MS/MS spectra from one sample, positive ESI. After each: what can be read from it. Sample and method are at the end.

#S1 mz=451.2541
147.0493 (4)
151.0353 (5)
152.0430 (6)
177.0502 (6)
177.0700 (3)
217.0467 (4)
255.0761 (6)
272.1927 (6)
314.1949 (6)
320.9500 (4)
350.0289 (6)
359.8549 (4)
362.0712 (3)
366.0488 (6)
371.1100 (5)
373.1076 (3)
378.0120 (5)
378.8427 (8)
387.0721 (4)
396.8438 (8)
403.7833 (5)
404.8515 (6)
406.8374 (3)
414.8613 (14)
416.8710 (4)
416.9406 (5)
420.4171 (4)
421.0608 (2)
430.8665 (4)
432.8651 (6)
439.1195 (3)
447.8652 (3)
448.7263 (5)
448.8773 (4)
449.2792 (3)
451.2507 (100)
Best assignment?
Tentative composition C19H40NaO10+. This ion alone may not settle the call. Elutes at 2.9 min.

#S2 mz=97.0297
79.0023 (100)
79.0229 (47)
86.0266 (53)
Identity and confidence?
Tentative composition C5H5O2+. A better scan would help confirm this. Elutes at 2.9 min.

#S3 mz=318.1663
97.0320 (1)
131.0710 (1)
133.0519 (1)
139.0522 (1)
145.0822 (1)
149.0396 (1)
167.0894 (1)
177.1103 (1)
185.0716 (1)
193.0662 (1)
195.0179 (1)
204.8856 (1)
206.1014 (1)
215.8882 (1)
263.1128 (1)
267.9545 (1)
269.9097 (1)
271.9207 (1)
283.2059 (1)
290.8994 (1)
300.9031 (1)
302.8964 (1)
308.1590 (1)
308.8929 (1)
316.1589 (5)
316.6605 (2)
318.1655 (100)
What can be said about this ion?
Tentative composition C16H25NNaO4+. This ion alone may not settle the call. Elutes at 2.9 min.

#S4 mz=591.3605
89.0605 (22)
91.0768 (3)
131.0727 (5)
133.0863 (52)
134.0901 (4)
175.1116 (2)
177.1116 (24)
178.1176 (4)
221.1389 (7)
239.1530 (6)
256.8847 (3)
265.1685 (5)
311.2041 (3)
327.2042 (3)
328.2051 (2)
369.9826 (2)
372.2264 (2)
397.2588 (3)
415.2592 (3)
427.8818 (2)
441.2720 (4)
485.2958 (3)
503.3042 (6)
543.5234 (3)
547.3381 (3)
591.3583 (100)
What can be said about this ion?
Likely HO-PEG13-OH, OCCOCCOCCOCCOCCOCCOCCOCCOCCOCCOCCOCCOCCO (C26H54O14, [M+H]+). Class: Organooxygen compounds. Elutes at 2.9 min.
Peak formulas, by exact mass: m/z 89.0605 C4H9O2+ | m/z 91.0768 C4H11O2+ | m/z 133.0863 C6H13O3+ | m/z 175.1116 C12H15O+ | m/z 177.1116 C8H17O4+ | m/z 221.1389 C10H21O5+ | m/z 327.2042 C14H31O8+ | m/z 415.2592 C18H39O10+ | m/z 441.2720 C20H41O10+ | m/z 485.2958 C22H45O11+ | m/z 503.3042 C22H47O12+ (C4H8O2 lost) | m/z 547.3381 C24H51O13+ (C2H4O lost) | m/z 591.3583 precursor
Candidates for C26H54O14 [M+H]+, with the chance of each: HO-PEG13-OH, OCCOCCOCCOCCOCCOCCOCCOCCOCCOCCOCCOCCOCCO, p=0.88 | not listed, p=0.12

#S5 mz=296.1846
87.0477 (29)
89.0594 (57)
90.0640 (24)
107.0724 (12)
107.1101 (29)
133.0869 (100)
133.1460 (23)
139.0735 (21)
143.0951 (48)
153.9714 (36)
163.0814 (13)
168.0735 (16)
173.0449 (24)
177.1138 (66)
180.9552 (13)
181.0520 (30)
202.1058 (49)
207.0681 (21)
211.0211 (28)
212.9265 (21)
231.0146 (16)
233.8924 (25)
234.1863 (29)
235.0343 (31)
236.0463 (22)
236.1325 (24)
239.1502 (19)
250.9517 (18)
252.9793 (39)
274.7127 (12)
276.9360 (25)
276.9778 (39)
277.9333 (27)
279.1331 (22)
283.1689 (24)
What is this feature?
Tentative composition C16H26NO4+. A better scan would help confirm this. Much of the strong signal is not assigned to this ion. Elutes at 2.9 min.

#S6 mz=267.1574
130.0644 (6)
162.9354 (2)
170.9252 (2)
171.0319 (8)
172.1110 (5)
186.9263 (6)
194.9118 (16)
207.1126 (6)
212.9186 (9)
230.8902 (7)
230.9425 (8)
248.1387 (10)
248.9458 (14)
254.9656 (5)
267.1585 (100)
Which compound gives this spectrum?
Tentative composition C13H24NaO4+. A better scan would help confirm this. Elutes at 3.0 min.

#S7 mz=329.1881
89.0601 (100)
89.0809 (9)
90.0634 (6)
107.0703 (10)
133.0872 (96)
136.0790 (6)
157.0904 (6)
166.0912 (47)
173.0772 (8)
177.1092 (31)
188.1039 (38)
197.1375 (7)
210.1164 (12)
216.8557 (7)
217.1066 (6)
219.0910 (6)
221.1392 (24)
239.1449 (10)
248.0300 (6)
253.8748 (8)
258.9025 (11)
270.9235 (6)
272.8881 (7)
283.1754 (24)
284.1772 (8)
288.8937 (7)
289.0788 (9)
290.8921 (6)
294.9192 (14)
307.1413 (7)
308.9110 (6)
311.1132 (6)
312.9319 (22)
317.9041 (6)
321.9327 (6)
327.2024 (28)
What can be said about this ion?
Tentative composition C19H25N2O3+. A better scan would help confirm this. Elutes at 3.0 min.
Peak formulas, by exact mass: m/z 107.0703 C4H11O3+ | m/z 239.1449 C17H19O+ (C2H6N2O2 lost)

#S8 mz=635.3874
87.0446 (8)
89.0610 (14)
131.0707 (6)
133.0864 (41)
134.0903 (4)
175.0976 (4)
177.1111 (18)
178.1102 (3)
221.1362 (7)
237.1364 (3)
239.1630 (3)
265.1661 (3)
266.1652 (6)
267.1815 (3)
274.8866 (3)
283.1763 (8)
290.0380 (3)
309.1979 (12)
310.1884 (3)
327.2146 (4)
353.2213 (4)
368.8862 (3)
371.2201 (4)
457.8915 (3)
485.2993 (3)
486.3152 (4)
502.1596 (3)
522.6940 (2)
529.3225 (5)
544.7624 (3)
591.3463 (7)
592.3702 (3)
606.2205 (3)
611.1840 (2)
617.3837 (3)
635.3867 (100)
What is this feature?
Likely HO-PEG14-OH, OCCOCCOCCOCCOCCOCCOCCOCCOCCOCCOCCOCCOCCOCCO (C28H58O15, [M+H]+). Class: Organooxygen compounds. Elutes at 3.0 min.
Peak formulas, by exact mass: m/z 87.0446 C4H7O2+ | m/z 89.0610 C4H9O2+ | m/z 131.0707 C6H11O3+ | m/z 133.0864 C6H13O3+ | m/z 175.0976 C8H15O4+ | m/z 177.1111 C8H17O4+ | m/z 221.1362 C10H21O5+ | m/z 239.1630 C14H23O3+ | m/z 265.1661 C12H25O6+ | m/z 267.1815 C12H27O6+ | m/z 283.1763 C12H27O7+ | m/z 353.2213 C16H33O8+ | m/z 485.2993 C22H45O11+ | m/z 529.3225 C24H49O12+ | m/z 635.3867 precursor
Candidates for C28H58O15 [M+H]+, with the chance of each: HO-PEG14-OH, OCCOCCOCCOCCOCCOCCOCCOCCOCCOCCOCCOCCOCCOCCO, p=0.83 | not listed, p=0.17

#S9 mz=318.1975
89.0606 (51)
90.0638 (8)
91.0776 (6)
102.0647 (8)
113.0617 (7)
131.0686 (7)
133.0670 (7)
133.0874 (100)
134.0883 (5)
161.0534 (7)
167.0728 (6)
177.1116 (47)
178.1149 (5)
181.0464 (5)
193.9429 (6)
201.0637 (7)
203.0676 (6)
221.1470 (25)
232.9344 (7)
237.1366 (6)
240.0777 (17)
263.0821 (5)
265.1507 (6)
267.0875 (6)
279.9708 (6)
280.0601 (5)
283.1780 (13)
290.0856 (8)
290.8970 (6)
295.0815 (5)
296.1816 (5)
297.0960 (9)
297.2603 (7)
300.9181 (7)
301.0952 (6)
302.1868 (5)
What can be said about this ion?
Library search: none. No confident formula. By mass alone: 113.0617 C6H9O2+, 102.0647 C3H8N3O+, 89.0606 C4H9O2+. Elutes at 3.0 min.

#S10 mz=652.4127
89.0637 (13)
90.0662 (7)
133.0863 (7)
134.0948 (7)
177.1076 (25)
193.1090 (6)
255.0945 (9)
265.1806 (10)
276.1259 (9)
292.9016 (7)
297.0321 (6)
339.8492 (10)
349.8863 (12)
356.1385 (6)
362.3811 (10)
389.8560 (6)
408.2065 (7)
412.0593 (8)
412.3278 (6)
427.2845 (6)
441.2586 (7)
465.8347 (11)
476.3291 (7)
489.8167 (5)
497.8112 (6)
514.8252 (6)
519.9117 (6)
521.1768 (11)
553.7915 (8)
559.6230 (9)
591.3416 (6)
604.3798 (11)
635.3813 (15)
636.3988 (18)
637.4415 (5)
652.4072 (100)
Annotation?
Composition C28H62NO15+; not identified further. A better scan would help confirm this. Elutes at 3.0 min.

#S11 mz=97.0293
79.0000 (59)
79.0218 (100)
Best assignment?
Tentative composition C5H5O2+. A better scan would help confirm this. Elutes at 3.1 min.

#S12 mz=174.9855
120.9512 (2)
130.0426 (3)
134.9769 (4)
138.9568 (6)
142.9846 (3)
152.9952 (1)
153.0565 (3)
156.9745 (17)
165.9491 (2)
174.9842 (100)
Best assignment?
Reads as inorganic or metal-containing ion. A better scan would help confirm this. Elutes at 3.1 min.

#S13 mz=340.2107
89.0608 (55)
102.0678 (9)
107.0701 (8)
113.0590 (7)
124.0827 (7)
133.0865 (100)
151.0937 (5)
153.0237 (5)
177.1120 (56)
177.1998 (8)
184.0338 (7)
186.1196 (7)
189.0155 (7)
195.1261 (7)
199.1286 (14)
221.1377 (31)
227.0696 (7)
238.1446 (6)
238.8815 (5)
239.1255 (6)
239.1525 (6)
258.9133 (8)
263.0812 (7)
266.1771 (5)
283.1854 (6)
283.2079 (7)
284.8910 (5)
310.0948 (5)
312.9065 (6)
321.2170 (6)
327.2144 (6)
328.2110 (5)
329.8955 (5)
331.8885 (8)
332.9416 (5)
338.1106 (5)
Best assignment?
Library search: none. Candidate ion formulas, none certain: C18H30NO5+ (score 0.30, explains 56%). By mass alone: 107.0701 C4H11O3+, 89.0608 C4H9O2+. Elutes at 3.1 min.

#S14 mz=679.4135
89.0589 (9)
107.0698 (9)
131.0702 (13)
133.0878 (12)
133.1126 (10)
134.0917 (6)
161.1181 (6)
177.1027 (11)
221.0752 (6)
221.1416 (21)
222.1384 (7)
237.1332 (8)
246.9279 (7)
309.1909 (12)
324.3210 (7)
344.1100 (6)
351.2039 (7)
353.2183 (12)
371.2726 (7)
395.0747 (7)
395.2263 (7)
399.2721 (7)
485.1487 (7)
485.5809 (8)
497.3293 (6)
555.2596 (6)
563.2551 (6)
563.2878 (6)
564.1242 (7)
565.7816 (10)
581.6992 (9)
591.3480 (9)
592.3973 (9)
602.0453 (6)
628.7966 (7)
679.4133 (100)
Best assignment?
Tentative composition C30H63O16+. A better scan would help confirm this. Elutes at 3.1 min.

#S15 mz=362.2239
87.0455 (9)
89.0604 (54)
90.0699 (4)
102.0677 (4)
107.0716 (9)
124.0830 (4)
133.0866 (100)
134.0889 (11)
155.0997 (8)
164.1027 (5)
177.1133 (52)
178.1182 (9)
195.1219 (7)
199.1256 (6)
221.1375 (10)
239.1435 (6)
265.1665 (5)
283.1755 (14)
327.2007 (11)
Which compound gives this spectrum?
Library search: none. No confident formula. By mass alone: 89.0604 C4H9O2+, 87.0455 C4H7O2+. Elutes at 3.1 min.

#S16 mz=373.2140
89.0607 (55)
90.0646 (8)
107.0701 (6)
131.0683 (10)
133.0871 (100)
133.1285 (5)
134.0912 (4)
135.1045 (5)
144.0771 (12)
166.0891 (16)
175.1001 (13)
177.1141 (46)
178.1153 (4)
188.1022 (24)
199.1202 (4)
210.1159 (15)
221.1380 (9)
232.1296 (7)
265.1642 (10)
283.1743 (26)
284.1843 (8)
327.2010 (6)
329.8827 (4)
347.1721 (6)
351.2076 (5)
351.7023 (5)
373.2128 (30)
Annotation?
Reads as magnesium adduct ion (MgC11H33N4O8+). Elutes at 3.1 min.

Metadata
Species: Homo sapiens
MS platform: maXis
Method: C18 reverse phase, ESI positive, maXis
Clinical group: healthy
Material: facial skin swab
Extract: ethanol-water 1:1
Data set: Shiseido skin samples
Tags: skin, beauty products
Repository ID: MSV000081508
